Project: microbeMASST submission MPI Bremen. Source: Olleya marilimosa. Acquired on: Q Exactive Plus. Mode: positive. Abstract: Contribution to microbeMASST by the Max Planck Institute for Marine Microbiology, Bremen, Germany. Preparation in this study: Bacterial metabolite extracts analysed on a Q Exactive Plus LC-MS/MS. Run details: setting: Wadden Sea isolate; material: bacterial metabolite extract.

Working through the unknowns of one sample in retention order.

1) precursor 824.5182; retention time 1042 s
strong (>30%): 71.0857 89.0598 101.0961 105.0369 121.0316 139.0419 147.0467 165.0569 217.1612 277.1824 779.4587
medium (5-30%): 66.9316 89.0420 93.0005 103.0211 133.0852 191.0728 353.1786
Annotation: Small ions: 101.0961 C6H13O+, 89.0598 C4H9O2+, 71.0857 C5H11+. Possible markers: 89.0598 (polyethylene glycol unit).

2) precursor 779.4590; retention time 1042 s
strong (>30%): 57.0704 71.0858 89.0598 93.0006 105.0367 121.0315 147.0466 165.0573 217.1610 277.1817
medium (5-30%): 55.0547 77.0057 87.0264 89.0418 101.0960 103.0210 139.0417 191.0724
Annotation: Small ions: 101.0960 C6H13O+, 89.0598 C4H9O2+, 71.0858 C5H11+, 57.0704 C4H9+, 55.0547 C4H7+. Possible markers: 89.0598 (polyethylene glycol unit).

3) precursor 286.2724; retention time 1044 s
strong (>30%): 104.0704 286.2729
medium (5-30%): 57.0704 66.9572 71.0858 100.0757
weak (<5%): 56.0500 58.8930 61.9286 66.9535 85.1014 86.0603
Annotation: Likely formula C17H35NO2 ([M+H]+, ion C17H36NO2+). Confidence 0.73.
Possible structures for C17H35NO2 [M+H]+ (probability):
  0.10 4-oxido-4-tridecylmorpholin-4-ium, CCCCCCCCCCCCC[N+]1([O-])CCOCC1
  0.90 not listed
Fragment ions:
  56.0500 C3H6N+
  57.0704 C4H9+
  71.0858 C5H11+
  85.1014 C6H13+
  86.0603 C4H8NO+
  100.0757 C5H10NO+
  104.0704 C4H10NO2+
  286.2729 precursor

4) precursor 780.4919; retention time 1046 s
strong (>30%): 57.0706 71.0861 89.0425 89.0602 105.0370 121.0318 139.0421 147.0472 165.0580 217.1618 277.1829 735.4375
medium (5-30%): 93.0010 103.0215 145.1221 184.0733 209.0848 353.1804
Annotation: Precursor loses C2H7N to 735.4375. Small ions: 145.1221 C8H17O2+, 89.0602 C4H9O2+, 71.0861 C5H11+, 57.0706 C4H9+. Possible markers: 89.0602 (polyethylene glycol unit).

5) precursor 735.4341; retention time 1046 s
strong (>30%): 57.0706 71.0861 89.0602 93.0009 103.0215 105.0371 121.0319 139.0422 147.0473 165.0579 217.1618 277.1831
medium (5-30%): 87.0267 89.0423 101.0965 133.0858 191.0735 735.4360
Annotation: Small ions: 133.0858 C6H13O3+, 101.0965 C6H13O+, 89.0602 C4H9O2+, 71.0861 C5H11+. Possible markers: 133.0858 (polyethylene glycol unit), 89.0602 (polyethylene glycol unit).

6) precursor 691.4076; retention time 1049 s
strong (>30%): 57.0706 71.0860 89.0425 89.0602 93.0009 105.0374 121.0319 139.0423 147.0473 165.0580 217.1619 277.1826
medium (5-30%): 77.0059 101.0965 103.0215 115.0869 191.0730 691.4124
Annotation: Small ions: 115.0869 C5H11N2O+, 101.0965 C6H13O+, 89.0602 C4H9O2+, 71.0860 C5H11+, 57.0706 C4H9+. Possible markers: 89.0602 (polyethylene glycol unit).

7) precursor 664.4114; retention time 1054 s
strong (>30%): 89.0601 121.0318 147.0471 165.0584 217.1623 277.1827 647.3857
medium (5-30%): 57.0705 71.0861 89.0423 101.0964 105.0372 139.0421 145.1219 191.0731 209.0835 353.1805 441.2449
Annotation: Precursor loses NH3 to 647.3857. Small ions: 101.0964 C6H13O+, 89.0601 C4H9O2+, 71.0861 C5H11+, 57.0705 C4H9+. Possible markers: 89.0601 (polyethylene glycol unit). Tentative formulas, best first: C39H58N3O4S+, score 0.11.

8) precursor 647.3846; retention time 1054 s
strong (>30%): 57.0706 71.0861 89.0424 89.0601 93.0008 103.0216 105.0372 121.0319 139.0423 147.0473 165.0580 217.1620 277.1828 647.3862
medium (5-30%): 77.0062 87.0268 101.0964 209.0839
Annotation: Small ions: 101.0964 C6H13O+, 89.0601 C4H9O2+, 71.0861 C5H11+. Possible markers: 89.0601 (polyethylene glycol unit).

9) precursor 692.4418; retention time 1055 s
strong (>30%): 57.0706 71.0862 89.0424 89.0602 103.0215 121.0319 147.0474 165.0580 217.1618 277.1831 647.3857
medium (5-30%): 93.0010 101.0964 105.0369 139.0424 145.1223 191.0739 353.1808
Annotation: Precursor loses C2H7N to 647.3857. Small ions: 145.1223 C8H17O2+, 101.0964 C6H13O+, 89.0602 C4H9O2+, 71.0862 C5H11+, 57.0706 C4H9+. Possible markers: 89.0602 (polyethylene glycol unit).

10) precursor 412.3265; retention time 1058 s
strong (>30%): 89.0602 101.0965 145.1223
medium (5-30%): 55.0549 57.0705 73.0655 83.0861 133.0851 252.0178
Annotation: Tentatively CCCCOCCOCCOCCOCCOCCOCCOCCCC (C20H42O7, [M+NH4]+). Class: Organooxygen compounds. Confidence 0.70.
Possible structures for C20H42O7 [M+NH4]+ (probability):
  0.70 CCCCOCCOCCOCCOCCOCCOCCOCCCC
  0.30 not listed
Fragment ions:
  55.0549 C4H7+
  57.0705 C4H9+
  73.0655 C4H9O+
  83.0861 C6H11+
  89.0602 C4H9O2+
  101.0965 C6H13O+
  133.0851 C6H13O3+
  145.1223 C8H17O2+

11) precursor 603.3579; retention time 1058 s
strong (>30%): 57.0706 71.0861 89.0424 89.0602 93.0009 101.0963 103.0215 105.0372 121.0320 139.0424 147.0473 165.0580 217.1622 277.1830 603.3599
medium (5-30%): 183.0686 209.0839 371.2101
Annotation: Small ions: 101.0963 C6H13O+, 89.0602 C4H9O2+, 71.0861 C5H11+, 57.0706 C4H9+. Possible markers: 89.0602 (polyethylene glycol unit).

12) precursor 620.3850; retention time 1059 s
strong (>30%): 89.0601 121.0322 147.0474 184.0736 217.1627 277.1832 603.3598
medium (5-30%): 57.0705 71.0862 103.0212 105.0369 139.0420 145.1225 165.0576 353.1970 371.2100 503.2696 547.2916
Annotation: Ion formula probably C31H59NO9P+. This scan alone may not settle the call.

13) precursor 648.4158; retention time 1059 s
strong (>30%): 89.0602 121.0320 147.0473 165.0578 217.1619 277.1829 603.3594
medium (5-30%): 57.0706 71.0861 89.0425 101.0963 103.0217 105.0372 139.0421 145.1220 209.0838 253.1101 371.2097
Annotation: Ion formula probably C30H66NO9S2+. Confidence 0.51.
Fragment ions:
  57.0706 C4H9+
  71.0861 C5H11+
  89.0425 C4H9S+
  89.0602 C4H9O2+
  101.0963 C6H13O+
  103.0217 C4H7OS+
  105.0372 C4H9OS+
  121.0320 C4H9O2S+
  139.0421 C4H11O3S+
  145.1220 C8H17O2+
  147.0473 C6H11O2S+
  165.0578 C6H13O3S+
  209.0838 C8H17O4S+
  217.1619 C12H25OS+
  253.1101 C10H21O5S+
  277.1829 C14H29O3S+
  371.2097 C16H35O7S+
  603.3594 C28H59O9S2+ (loss of C2H7N)

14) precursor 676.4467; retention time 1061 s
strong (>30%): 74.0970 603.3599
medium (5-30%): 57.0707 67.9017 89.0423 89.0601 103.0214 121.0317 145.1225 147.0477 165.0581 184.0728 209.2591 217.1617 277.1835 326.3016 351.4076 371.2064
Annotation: Small ions: 145.1225 C8H17O2+, 89.0601 C4H9O2+, 74.0970 C4H12N+.

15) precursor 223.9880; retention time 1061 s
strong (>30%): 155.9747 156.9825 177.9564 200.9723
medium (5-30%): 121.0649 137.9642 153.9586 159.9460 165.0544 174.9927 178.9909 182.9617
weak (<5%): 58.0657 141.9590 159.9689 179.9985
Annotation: Likely inorganic or metal-containing ion. Confidence 0.80.

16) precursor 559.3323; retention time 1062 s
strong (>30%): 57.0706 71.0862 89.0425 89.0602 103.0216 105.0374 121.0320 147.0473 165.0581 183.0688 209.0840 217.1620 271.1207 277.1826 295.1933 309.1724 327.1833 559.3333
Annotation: Small ions: 89.0602 C4H9O2+, 71.0862 C5H11+, 57.0706 C4H9+. Possible markers: 89.0602 (polyethylene glycol unit). Tentative formulas, best first: C27H51N4O4S2+, score 0.08.

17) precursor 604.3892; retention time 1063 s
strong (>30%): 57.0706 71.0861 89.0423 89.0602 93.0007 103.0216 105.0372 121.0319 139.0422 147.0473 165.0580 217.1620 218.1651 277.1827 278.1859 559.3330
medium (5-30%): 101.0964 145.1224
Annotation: Precursor loses C2H7N to 559.3330. Small ions: 145.1224 C8H17O2+, 101.0964 C6H13O+, 89.0602 C4H9O2+, 71.0861 C5H11+, 57.0706 C4H9+. Possible markers: 89.0602 (polyethylene glycol unit).

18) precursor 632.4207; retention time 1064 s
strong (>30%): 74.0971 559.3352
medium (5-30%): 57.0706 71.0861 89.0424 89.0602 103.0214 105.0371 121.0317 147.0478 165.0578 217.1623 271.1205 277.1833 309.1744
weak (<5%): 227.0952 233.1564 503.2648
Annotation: Small ions: 89.0602 C4H9O2+, 74.0971 C4H12N+, 71.0861 C5H11+, 57.0706 C4H9+. Possible markers: 89.0602 (polyethylene glycol unit).

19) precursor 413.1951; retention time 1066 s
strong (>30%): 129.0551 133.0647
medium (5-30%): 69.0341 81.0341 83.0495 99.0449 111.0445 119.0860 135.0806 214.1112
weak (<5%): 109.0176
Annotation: Ion formula probably C24H29O6+. Confidence 0.66.
Fragment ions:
  69.0341 C4H5O+
  81.0341 C5H5O+
  83.0495 C5H7O+
  111.0445 C6H7O2+
  119.0860 C9H11+
  129.0551 C6H9O3+
  133.0647 C9H9O+
  135.0806 C9H11O+

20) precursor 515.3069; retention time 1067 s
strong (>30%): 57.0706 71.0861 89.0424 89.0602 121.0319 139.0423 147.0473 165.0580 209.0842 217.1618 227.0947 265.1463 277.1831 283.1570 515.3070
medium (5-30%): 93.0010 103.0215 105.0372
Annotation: Small ions: 89.0602 C4H9O2+, 71.0861 C5H11+. Possible markers: 89.0602 (polyethylene glycol unit).

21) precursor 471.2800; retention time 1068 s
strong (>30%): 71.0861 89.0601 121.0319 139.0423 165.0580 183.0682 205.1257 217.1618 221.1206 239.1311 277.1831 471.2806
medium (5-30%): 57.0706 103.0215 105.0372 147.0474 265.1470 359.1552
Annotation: Small ions: 89.0601 C4H9O2+, 71.0861 C5H11+, 57.0706 C4H9+. Possible markers: 89.0601 (polyethylene glycol unit).

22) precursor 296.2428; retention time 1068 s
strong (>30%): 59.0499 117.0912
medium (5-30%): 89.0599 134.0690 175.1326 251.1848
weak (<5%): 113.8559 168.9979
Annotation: Likely formula C14H30O5 ([M+NH4]+, ion C14H34NO5+). Confidence 0.71.
Possible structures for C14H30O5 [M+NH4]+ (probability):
  0.27 CCOCC(C)OCC(C)OCC(C)OCC(C)O
  0.08 2-[2-[2-(2-ethoxypropoxy)propoxy]propoxy]propan-1-ol, CCOC(C)COC(C)COC(C)COC(C)CO
  0.03 CCOCCCOCCCOCCCOCCCO (in silico)
  0.62 not listed
Fragment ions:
  59.0499 C3H7O+
  89.0599 C4H9O2+
  117.0912 C6H13O2+
  251.1848 C12H27O5+ (loss of C2H7N)

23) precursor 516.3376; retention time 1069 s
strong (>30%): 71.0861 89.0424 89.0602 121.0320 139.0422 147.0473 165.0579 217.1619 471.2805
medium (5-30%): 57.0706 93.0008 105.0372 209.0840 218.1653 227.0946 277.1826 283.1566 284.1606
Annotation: Precursor loses C2H7N to 471.2805. Small ions: 89.0602 C4H9O2+, 71.0861 C5H11+, 57.0706 C4H9+. Possible markers: 89.0602 (polyethylene glycol unit).

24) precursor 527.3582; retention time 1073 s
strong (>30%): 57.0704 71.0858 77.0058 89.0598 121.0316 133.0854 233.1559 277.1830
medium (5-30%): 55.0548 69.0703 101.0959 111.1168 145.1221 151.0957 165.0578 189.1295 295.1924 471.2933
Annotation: Ion formula probably C26H55O8S+. Class: Organooxygen compounds. Confidence 0.61.
Possible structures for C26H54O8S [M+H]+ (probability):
  0.15 CCCCCCCCS(=O)CCOCCOCCOCCOCCOCCOCCOCCCC (in silico)
  0.85 not listed
Fragment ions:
  55.0548 C4H7+
  57.0704 C4H9+
  69.0703 C5H9+
  71.0858 C5H11+
  77.0058 C2H5OS+
  89.0598 C4H9O2+
  101.0959 C6H13O+
  111.1168 C8H15+
  121.0316 C4H9O2S+
  133.0854 C6H13O3+
  145.1221 C8H17O2+
  151.0957 C6H15O4+
  165.0578 C6H13O3S+
  189.1295 C10H21OS+
  233.1559 C12H25O2S+
  277.1830 C14H29O3S+
  295.1924 C14H31O4S+

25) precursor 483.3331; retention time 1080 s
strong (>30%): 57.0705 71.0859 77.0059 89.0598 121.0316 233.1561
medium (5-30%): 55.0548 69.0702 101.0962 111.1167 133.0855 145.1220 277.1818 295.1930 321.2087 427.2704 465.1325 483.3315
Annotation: Ion formula probably C24H51O7S+. Confidence 0.63.
Fragment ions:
  55.0548 C4H7+
  57.0705 C4H9+
  69.0702 C5H9+
  71.0859 C5H11+
  77.0059 C2H5OS+
  101.0962 C6H13O+
  111.1167 C8H15+
  121.0316 C4H9O2S+
  145.1220 C8H17O2+
  233.1561 C12H25O2S+
  277.1818 C14H29O3S+
  295.1930 C14H31O4S+
  321.2087 C16H33O4S+
  427.2704 C20H43O7S+ (loss of C4H8)
  483.3315 precursor
